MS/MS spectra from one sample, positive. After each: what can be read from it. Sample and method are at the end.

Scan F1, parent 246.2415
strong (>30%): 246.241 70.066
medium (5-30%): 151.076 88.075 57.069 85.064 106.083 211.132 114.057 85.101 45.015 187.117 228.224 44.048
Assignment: Likely formula C14H31NO2 ([M+H]+, ion C14H32NO2+). Estimated probability 0.71. RT 55.8 min.
Peaks:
  57.069: C4H9+
  70.066: C4H8N+
  85.064: C5H9O+
  85.101: C6H13+
  88.075: C4H10NO+
  246.241: C14H32NO2+ precursor
Structure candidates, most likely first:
  2-[decyl(2-hydroxyethyl)amino]ethanol, CCCCCCCCCCN(CCO)CCO as [M+H]+, p=0.15
  Myristic acid, CCCCCCCCCCCCCC(=O)O as [M+NH4]+, p=0.06
  other, p=0.79

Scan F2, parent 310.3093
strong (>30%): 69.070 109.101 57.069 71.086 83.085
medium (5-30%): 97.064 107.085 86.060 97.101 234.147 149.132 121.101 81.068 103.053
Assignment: Likely the lipid FA 20:1 amide (C20H39NO, [M+H]+). Estimated probability 0.83. RT 55.9 min.
Peaks:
  57.069: C4H9+
  69.070: C5H9+
  71.086: C5H11+
  83.085: C6H11+
  86.060: C4H8NO+
  97.064: C6H9O+
  97.101: C7H13+
  107.085: C8H11+
  109.101: C8H13+
  121.101: C9H13+
  149.132: C11H17+

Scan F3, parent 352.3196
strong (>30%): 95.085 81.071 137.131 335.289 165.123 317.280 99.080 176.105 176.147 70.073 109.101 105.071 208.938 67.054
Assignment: Ion formula probably C22H42NO2+. Some main peaks are unassigned, so the spectrum may be mixed. RT 56.0 min.

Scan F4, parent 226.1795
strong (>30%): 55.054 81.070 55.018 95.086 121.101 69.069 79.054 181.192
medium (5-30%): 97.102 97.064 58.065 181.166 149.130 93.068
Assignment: Ion formula probably C13H24NO2+. Estimated probability 0.65. RT 56.1 min.
Peaks:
  55.018: C3H3O+
  55.054: C4H7+
  58.065: C3H8N+
  69.069: C5H9+
  79.054: C6H7+
  81.070: C6H9+
  93.068: C7H9+
  95.086: C7H11+
  97.064: C6H9O+
  97.102: C7H13+
  121.101: C9H13+

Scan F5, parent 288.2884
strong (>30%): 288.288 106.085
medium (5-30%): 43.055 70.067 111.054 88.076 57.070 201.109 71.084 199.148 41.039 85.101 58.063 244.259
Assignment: Likely formula C17H37NO2 ([M+H]+, ion C17H38NO2+). Estimated probability 0.81. RT 56.3 min.
Peaks:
  41.039: C3H5+
  43.055: C3H7+
  57.070: C4H9+
  71.084: C5H11+
  85.101: C6H13+
  88.076: C4H10NO+
  106.085: C4H12NO2+
  288.288: C17H38NO2+ precursor
Structure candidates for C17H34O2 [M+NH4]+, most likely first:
  Methyl hexadecanoate, CCCCCCCCCCCCCCCC(=O)OC, p=0.16
  FA 17:0, CCCCCCCCCCCCCCCCC(=O)O, p=0.05
  other, p=0.79

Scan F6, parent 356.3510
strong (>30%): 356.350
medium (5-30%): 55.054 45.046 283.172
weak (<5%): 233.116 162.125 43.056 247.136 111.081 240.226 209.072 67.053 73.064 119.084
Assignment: Ion formula probably C22H46NO2+. RT 56.3 min.

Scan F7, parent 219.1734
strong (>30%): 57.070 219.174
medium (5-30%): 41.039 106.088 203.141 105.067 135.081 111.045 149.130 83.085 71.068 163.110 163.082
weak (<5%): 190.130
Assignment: Ion formula probably C15H23O+. This scan alone may not settle the call. Estimated probability 0.70. RT 56.4 min.
Peaks:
  41.039: C3H5+
  57.070: C4H9+
  83.085: C6H11+
  135.081: C9H11O+ (C6H12 lost)
  163.110: C11H15O+ (C4H8 lost)
  219.174: C15H23O+ precursor
Structure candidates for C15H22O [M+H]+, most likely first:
  C=C1C=C(C(C)(C)C)C(=O)C(C(C)(C)C)=C1, p=0.11
  3,5-Di-tert-butylbenzaldehyde, CC(C)(C)c1cc(C=O)cc(C(C)(C)C)c1, p=0.03
  other, p=0.86

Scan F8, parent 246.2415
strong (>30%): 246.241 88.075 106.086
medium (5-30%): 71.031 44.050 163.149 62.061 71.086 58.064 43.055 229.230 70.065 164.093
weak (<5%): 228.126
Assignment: Ion formula C14H32NO2+; adduct and structure open. Estimated probability 0.91. RT 56.4 min.
Peaks:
  43.055: C3H7+
  44.050: C2H6N+
  58.064: C3H8N+
  62.061: C2H8NO+
  70.065: C4H8N+
  71.086: C5H11+
  88.075: C4H10NO+
  106.086: C4H12NO2+
  246.241: C14H32NO2+ precursor
Structure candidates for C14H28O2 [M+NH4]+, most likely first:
  Myristic acid, CCCCCCCCCCCCCC(=O)O, p=0.30
  other, p=0.70

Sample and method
Organism or sample type: Homo sapiens
Instrument: 6545 Q-TOF LC/MS
Dataset: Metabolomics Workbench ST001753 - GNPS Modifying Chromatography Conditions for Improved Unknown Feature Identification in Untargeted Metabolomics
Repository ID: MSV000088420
